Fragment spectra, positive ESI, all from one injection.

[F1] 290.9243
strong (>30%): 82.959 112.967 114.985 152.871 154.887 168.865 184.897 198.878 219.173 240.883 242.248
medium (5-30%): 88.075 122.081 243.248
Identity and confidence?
Likely inorganic or metal-containing ion.

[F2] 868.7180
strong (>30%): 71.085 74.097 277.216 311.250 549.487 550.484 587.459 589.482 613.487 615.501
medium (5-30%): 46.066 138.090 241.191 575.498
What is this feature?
Small ions: 74.097 C4H12N+, 71.085 C5H11+, 46.066 C2H8N+.

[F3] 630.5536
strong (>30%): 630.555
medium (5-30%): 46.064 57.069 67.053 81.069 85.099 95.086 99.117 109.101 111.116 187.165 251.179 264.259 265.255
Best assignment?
Small ions: 111.116 C8H15+, 109.101 C8H13+, 99.117 C7H15+, 81.069 C6H9+, 57.069 C4H9+, 46.064 C2H8N+.

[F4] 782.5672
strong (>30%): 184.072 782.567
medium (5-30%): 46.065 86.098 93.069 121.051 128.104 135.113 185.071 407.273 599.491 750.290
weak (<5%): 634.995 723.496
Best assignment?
Ion C44H81NO8P+, likely [M+H]+ of C44H80NO8P; structure open. Class: Glycerophospholipids.
Peak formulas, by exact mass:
  782.567 C44H81NO8P+ (precursor)
  723.496 C41H72O8P+
  184.072 C5H15NO4P+
  46.065 C2H8N+

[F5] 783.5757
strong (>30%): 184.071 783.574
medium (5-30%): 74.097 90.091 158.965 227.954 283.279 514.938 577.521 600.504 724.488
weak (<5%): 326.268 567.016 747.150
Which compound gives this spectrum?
Small ions: 90.091 C4H12NO+, 74.097 C4H12N+.

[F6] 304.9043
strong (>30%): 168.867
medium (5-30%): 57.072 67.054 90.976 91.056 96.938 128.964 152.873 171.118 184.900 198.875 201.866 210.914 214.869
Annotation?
Likely inorganic or metal-containing ion.

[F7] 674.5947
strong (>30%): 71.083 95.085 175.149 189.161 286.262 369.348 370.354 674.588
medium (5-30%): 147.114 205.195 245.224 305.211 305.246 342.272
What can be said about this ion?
Small ions: 95.085 C7H11+.

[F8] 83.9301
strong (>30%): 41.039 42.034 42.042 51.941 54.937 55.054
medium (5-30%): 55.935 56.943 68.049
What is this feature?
Losses from the precursor: CO to 55.935.

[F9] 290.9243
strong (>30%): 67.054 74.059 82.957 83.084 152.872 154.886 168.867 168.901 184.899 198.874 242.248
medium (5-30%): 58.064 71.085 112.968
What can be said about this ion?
Small ions: 74.059 C3H8NO+, 71.085 C5H11+, 67.054 C5H7+.

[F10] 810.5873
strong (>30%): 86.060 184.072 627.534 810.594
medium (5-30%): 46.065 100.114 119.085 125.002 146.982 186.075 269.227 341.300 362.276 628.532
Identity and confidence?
Small ions: 119.085 C9H11+, 86.060 C4H8NO+, 46.065 C2H8N+.

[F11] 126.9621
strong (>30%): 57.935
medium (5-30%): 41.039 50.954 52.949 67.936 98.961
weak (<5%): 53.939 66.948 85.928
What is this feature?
Likely inorganic or metal-containing ion.

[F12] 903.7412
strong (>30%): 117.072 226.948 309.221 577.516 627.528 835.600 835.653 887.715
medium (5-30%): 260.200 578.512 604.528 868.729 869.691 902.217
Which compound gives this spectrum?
Ion C59H99O6+, likely [M+H]+ of C59H98O6; structure open.

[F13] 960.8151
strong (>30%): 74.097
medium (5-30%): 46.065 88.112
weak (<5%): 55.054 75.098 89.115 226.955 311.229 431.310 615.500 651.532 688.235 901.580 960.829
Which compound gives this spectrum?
Small ions: 88.112 C5H14N+, 74.097 C4H12N+, 46.065 C2H8N+.

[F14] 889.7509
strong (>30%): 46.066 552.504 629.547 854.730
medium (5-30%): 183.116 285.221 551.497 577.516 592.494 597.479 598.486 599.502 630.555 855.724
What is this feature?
No annotation.

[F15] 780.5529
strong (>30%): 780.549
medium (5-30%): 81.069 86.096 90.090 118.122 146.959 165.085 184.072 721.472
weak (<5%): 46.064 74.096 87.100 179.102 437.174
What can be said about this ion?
Likely the lipid PC 36:4;O (C44H80NO9P, [M+H-H2O]+).

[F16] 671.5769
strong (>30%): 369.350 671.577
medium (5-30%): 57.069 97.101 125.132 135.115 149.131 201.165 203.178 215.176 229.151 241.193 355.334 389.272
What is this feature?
A weak lead: CE 20:5, C47H74O2, [M+H]+.
Peak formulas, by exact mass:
  671.577 C47H75O2+ (precursor)
  369.350 C27H45+
  355.334 C26H43+
  125.132 C9H17+
  97.101 C7H13+
  57.069 C4H9+

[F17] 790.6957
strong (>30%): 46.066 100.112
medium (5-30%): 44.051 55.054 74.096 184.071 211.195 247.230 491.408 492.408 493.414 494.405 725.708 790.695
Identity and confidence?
Small ions: 100.112 C6H14N+, 74.096 C4H12N+, 55.054 C4H7+.

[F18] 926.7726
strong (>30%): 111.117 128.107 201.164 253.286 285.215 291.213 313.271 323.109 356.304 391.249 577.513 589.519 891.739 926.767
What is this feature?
Losses from the precursor: H2O + NH3 to 891.739. Small ions: 128.107 C7H14NO+, 111.117 C8H15+.

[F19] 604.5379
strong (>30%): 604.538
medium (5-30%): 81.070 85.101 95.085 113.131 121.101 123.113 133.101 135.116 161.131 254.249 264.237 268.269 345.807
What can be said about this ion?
Small ions: 135.116 C10H15+, 133.101 C10H13+, 121.101 C9H13+, 95.085 C7H11+, 85.101 C6H13+, 81.070 C6H9+.

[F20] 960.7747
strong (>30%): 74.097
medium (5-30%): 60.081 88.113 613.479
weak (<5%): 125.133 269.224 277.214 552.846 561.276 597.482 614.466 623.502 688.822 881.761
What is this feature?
Small ions: 88.113 C5H14N+, 74.097 C4H12N+, 60.081 C3H10N+.

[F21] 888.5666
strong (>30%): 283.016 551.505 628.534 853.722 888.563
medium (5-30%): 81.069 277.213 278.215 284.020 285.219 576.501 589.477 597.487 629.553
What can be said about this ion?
Small ions: 81.069 C6H9+.

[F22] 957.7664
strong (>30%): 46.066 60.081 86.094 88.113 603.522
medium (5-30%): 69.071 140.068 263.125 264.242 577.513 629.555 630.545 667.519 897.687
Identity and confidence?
Small ions: 69.071 C5H9+, 60.081 C3H10N+, 46.066 C2H8N+.

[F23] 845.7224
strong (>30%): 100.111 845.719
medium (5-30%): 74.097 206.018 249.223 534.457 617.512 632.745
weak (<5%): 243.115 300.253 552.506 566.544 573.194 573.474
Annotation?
Small ions: 100.111 C6H14N+, 74.097 C4H12N+.

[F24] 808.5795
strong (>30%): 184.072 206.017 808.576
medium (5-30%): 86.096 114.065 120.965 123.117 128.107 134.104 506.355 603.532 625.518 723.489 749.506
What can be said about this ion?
Losses from the precursor: C3H9N to 749.506. Small ions: 123.117 C9H15+, 114.065 C4H8N3O+, 86.096 C5H12N+.

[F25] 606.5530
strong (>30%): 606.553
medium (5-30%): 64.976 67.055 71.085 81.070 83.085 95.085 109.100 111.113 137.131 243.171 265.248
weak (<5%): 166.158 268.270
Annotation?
Small ions: 166.158 C11H20N+, 109.100 C8H13+, 83.085 C6H11+, 81.070 C6H9+, 71.085 C5H11+.

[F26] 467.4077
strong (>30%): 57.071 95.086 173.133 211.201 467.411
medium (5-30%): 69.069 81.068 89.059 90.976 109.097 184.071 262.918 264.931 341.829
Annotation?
Small ions: 95.086 C7H11+, 89.059 C4H9O2+, 69.069 C5H9+.

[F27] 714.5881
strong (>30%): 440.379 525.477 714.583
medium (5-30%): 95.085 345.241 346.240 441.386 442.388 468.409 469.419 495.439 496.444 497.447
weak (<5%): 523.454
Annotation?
Small ions: 95.085 C7H11+.

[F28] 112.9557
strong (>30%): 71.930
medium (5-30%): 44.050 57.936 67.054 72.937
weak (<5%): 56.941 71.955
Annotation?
Likely inorganic or metal-containing ion.

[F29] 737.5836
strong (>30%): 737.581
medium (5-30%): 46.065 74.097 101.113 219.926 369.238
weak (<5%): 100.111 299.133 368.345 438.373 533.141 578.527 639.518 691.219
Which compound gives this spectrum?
Small ions: 100.111 C6H14N+, 74.097 C4H12N+, 46.065 C2H8N+.

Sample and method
Organism or sample type: Homo sapiens
Acquired on: 6545 Q-TOF LC/MS
Dataset: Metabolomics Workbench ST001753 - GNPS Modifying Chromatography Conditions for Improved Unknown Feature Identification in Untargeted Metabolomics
Keywords: GNPS
